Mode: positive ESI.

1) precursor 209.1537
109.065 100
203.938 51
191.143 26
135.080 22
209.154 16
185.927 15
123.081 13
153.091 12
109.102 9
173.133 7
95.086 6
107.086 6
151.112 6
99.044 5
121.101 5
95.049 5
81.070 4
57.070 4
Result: Neutral losses: H2O to 191.143, C4H8 to 153.091. Fragment formulas: 191.143 C13H19O+, 109.065 C7H9O+. C13H21O2+; most likely C13H20O2 as [M+H]+. No structure assigned. Confidence 0.82. Observed at 6.7 min.

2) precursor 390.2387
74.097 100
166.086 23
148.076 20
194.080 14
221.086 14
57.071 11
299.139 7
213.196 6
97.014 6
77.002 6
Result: Tentative composition C21H32N3O4+. Confidence 0.80. Observed at 6.7 min.

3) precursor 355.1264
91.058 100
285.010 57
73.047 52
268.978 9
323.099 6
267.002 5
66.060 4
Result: The ion is C17H20N2NaO5+. Another ion of the same compound would help confirm this. Some main peaks are unassigned, so the spectrum may be mixed. Observed at 7.0 min.

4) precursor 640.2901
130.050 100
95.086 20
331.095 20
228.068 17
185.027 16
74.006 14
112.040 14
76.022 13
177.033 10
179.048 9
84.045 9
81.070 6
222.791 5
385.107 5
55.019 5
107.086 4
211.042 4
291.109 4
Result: Small ions: 130.050 C5H8NO3+, 112.040 C5H6NO2+, 95.086 C7H11+, 84.045 C4H6NO+, 81.070 C6H9+. Tentative formulas, best first: C30H46N3O10S+ (87% of fragment height). Observed at 7.1 min.

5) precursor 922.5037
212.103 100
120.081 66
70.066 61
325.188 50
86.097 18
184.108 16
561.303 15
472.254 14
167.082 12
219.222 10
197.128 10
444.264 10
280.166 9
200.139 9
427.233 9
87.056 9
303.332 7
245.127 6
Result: Small ions: 167.082 C8H11N2O2+, 120.081 C8H10N+, 87.056 C3H7N2O+, 86.097 C5H12N+, 70.066 C4H8N+. Observed at 7.2 min.

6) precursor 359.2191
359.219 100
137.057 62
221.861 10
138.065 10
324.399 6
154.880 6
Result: Tentative composition C20H32NaO4+. Confidence 0.88. Observed at 7.3 min.
Possible structures for C20H32O4 [M+Na]+ (probability): 2-(3,4-dihydroxyphenyl)ethyl dodecanoate, CCCCCCCCCCCC(=O)OCCc1ccc(O)c(O)c1 (0.13); decyl 3-(4-hydroxy-3-methoxyphenyl)propanoate, CCCCCCCCCCOC(=O)CCc1ccc(O)c(OC)c1 (0.06); other (0.81)

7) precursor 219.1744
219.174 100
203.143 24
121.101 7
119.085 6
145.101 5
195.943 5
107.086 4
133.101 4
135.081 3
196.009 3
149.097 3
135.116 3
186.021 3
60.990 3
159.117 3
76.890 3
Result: [M+H-H2O]+ of C15H24O2, probably 3,5-Di-tert-butyl-4-hydroxybenzyl alcohol, CC(C)(C)c1cc(CO)cc(C(C)(C)C)c1O. Confidence 0.84. Observed at 7.3 min.
Possible structures for C15H24O2 [M+H-H2O]+ (probability): 3,5-Di-tert-butyl-4-hydroxybenzyl alcohol, CC(C)(C)c1cc(CO)cc(C(C)(C)C)c1O (0.84); other (0.16)

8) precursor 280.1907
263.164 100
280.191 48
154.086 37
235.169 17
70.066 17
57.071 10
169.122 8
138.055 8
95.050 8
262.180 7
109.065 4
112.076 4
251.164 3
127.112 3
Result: Neutral losses: NH3 to 263.164, CH3NO to 235.169. C16H26NO3+; most likely C16H25NO3 as [M+H]+. No structure assigned. Confidence 0.76. Observed at 7.4 min.
Possible structures for C16H25NO3 [M+H]+ (probability): CCCCCCCc1cc(O)c(C2CCCN2)c(=O)o1 (in silico) (0.15); CCCCCCCC1=CC(=O)C2C(=O)NCCCC2O1 (in silico) (0.04); other (0.81)

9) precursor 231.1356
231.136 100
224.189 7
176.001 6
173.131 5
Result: The ion is C13H20NaO2+. Another ion of the same compound would help confirm this. Observed at 7.7 min.

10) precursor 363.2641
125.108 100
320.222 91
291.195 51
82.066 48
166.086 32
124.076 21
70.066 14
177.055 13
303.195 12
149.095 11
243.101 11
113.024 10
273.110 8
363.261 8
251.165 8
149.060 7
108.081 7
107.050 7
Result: Fragments: 320.222 C19H30NO3+, 291.195 C18H27O3+, 125.108 C7H13N2+. Tentative composition C21H35N2O3+. Confidence 0.66. Observed at 7.8 min.

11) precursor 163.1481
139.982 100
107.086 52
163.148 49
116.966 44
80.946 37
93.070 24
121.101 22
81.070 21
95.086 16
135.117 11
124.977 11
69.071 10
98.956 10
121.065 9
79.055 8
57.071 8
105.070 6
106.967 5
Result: Neutral losses: C2H4 to 135.117, C3H6 to 121.101, C4H8 to 107.086, C5H8 to 95.086. Fragments: 121.101 C9H13+, 107.086 C8H11+, 93.070 C7H9+, 81.070 C6H9+. The ion is C12H19+. Observed at 7.9 min.

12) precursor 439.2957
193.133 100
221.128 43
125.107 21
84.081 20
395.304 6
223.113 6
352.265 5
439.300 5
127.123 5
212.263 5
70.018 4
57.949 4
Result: Tentative formulas, best first: C27H39N2O3+ (74% of fragment height). If right, neutral C27H38N2O3, [M+H]+. If C27H39N2O3+: fragment formulas: 221.128 C12H17N2O2+, 193.133 C11H17N2O+, 125.107 C7H13N2+, 84.081 C5H10N+. Observed at 7.9 min.

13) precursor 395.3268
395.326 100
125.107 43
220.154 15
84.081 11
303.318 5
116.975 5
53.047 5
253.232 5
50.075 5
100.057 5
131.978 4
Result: Small ions: 125.107 C7H13N2+, 84.081 C5H10N+. Observed at 8.0 min.

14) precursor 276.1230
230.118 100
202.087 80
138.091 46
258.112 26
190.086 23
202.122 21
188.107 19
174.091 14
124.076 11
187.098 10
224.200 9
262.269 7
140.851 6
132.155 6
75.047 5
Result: Neutral losses: H2O to 258.112, CH2O2 to 230.118, C2H2O3 to 202.122. C15H18NO4+; most likely C15H17NO4 as [M+H]+. No structure assigned. Confidence 0.85. Observed at 8.3 min.

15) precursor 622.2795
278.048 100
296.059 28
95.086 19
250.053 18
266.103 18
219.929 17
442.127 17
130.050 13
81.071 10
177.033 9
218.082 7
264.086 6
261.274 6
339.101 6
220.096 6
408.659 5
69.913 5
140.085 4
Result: Small ions: 130.050 C5H8NO3+, 95.086 C7H11+, 81.071 C6H9+. Observed at 8.3 min.

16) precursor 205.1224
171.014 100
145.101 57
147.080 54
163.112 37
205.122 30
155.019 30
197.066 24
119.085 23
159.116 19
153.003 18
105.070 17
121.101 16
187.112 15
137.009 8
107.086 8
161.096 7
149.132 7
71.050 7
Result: Neutral losses: H2O to 187.112, C2H2O to 163.112, CH2O2 to 159.116, C2H4O2 to 145.101. The ion is C13H17O2+. Confidence 0.98. Observed at 8.6 min.

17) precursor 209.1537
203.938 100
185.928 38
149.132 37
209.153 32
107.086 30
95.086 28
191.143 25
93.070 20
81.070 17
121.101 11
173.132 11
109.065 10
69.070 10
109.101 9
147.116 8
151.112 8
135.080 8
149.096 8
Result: Neutral losses: H2O to 191.143, 2 H2O to 173.132, C2H4O2 to 149.132. The ion is C13H21O2+. Confidence 1.00. Observed at 8.7 min.
Possible structures for C13H20O2 [M+H]+ (probability): CC(=O)C=CC12OC1(C)CCCC2(C)C (0.41); other (0.59)

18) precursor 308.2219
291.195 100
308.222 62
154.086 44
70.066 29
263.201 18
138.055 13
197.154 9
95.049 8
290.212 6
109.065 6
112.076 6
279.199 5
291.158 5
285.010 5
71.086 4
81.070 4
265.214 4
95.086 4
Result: Neutral losses: NH3 to 291.195, CH3NO to 263.201. Main product ions: 291.195 C18H27O3+, 263.201 C17H27O2+, 197.154 C12H21O2+, 154.086 C8H12NO2+, 138.055 C7H8NO2+, 70.066 C4H8N+. C18H30NO3+; most likely C18H29NO3 as [M+H]+. No structure assigned. Confidence 0.71. Observed at 8.8 min.
Possible structures for C18H29NO3 [M+H]+ (probability): 2-decanoyl-1-hydroxy-6,7,8,8a-tetrahydro-5H-indolizin-3-one, CCCCCCCCCC(=O)C1=C(O)C2CCCCN2C1=O (0.13); 3-oxo-N-(3-oxocyclohexen-1-yl)dodecanamide, CCCCCCCCCC(=O)CC(=O)NC1=CC(=O)CCC1 (0.07); other (0.80)

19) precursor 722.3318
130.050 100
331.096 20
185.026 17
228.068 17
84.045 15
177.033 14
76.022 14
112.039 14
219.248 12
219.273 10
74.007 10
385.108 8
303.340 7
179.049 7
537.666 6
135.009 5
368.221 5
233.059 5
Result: Small ions: 130.050 C5H8NO3+, 112.039 C5H6NO2+, 84.045 C4H6NO+. Observed at 8.8 min.

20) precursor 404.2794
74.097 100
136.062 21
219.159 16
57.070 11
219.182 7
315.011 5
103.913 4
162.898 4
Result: Small ions: 136.062 C5H6N5+, 74.097 C4H12N+, 57.070 C4H9+. Observed at 8.9 min.

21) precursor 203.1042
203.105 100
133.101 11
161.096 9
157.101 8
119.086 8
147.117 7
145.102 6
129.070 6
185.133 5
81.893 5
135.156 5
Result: Tentative composition C11H16NaO2+. A better scan would help confirm this. Confidence 0.90. Observed at 9.0 min.

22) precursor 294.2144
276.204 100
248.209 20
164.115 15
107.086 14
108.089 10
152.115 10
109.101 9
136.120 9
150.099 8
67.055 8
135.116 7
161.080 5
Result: Neutral losses: H2O to 276.204, CH2O2 to 248.209. The ion is C18H29O3+. What was isolated is the M+1 isotope of that ion. Observed at 9.3 min.

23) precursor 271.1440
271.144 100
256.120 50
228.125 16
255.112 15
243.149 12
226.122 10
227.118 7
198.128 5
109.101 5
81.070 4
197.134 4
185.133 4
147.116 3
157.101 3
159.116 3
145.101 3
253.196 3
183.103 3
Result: Neutral losses: CH3NO to 226.122. C16H19N2O2+; most likely C16H18N2O2 as [M+H]+. No structure assigned. Confidence 0.86. Observed at 9.3 min.

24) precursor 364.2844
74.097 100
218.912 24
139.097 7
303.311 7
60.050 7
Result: Tentative composition C22H38NO3+. Confidence 0.88. Observed at 9.4 min.

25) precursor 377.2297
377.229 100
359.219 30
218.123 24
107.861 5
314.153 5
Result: Neutral losses: H2O to 359.219. C20H34NaO5+; most likely C20H34O5 as [M+Na]+. No structure assigned. Observed at 9.4 min.

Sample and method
Organism or sample type: Synechococcus elongatus PCC 7942
MS platform: Q Exactive HF
This injection: setting: shaking flask culture; extract: solid phase extraction; material: culture supernatant
Dataset: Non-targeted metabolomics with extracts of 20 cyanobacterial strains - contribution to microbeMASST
